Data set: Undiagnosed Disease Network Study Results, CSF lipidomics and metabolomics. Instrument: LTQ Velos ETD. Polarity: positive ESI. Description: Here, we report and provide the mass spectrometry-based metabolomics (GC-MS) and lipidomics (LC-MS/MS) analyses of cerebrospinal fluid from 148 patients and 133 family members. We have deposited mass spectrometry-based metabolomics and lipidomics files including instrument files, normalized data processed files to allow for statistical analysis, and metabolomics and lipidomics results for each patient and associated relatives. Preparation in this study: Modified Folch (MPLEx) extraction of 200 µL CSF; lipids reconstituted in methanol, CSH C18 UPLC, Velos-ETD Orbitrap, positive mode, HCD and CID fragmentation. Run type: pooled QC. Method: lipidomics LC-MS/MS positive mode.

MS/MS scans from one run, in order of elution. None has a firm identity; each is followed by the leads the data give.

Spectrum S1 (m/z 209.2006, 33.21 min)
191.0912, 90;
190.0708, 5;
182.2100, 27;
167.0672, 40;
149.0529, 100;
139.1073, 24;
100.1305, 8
Likely siloxane background ion. A better scan would help confirm this.

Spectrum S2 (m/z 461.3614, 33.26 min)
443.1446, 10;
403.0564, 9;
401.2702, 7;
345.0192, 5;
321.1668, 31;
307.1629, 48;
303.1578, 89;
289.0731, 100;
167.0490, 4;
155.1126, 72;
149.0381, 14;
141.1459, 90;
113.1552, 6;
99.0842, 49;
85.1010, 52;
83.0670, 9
Tentative composition C29H49O4+. Another ion of the same compound would help confirm this. Much of the strong signal is not assigned to this ion.

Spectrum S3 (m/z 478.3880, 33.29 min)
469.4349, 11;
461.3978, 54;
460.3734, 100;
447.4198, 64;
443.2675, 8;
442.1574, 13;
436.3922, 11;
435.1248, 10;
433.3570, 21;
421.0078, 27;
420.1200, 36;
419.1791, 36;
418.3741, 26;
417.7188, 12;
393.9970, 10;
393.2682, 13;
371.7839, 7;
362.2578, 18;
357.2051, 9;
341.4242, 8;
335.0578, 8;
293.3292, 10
Tentative composition C29H52NO4+. A better scan would help confirm this. Much of the strong signal is not assigned to this ion.

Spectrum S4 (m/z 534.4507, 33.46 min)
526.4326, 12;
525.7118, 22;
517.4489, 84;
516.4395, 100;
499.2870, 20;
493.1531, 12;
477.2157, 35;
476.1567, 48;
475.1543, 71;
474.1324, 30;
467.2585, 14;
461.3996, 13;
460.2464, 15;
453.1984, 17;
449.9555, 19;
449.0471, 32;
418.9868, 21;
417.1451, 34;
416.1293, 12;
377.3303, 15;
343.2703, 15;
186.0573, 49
Tentative composition C33H60NO4+.

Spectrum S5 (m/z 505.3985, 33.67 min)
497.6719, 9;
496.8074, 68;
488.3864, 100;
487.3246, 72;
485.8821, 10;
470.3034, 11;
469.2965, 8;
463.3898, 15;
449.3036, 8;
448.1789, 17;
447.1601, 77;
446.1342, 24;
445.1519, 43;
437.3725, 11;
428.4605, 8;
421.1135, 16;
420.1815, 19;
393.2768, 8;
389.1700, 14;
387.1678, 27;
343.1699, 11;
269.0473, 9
Tentative composition C30H53N2O4+. A better scan would help confirm this. Much of the strong signal is not assigned to this ion.

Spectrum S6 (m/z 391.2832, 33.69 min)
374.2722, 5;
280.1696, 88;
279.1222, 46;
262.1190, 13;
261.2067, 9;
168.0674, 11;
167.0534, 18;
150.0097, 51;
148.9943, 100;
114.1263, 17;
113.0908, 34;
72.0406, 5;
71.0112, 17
Tentative composition C24H39O4+. A better scan would help confirm this. Much of the strong signal is not assigned to this ion.

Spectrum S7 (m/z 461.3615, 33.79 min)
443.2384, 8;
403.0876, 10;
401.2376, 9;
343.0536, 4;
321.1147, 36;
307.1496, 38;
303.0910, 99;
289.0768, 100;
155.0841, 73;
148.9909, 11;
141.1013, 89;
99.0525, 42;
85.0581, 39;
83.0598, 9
Tentative composition C29H49O4+. Another ion of the same compound would help confirm this. Much of the strong signal is not assigned to this ion.

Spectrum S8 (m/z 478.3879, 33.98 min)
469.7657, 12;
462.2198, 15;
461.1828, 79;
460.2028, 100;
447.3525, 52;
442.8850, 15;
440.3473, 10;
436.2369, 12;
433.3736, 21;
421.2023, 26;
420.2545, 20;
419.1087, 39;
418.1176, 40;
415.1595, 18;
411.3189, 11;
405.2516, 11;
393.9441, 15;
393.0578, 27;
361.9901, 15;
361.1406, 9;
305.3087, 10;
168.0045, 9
Tentative composition C29H52NO4+. A better scan would help confirm this. Much of the strong signal is not assigned to this ion.

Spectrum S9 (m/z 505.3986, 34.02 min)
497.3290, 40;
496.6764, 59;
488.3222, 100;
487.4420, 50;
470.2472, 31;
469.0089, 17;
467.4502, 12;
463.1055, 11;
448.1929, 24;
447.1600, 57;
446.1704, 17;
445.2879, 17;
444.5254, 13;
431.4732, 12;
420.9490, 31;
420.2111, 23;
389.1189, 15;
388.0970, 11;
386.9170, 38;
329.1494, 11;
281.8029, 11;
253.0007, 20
Tentative composition C30H53N2O4+. A better scan would help confirm this. Much of the strong signal is not assigned to this ion.

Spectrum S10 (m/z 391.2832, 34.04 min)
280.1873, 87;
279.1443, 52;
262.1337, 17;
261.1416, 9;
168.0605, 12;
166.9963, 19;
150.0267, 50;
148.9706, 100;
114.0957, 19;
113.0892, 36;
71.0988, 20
Tentative composition C24H39O4+. A better scan would help confirm this. Much of the strong signal is not assigned to this ion.
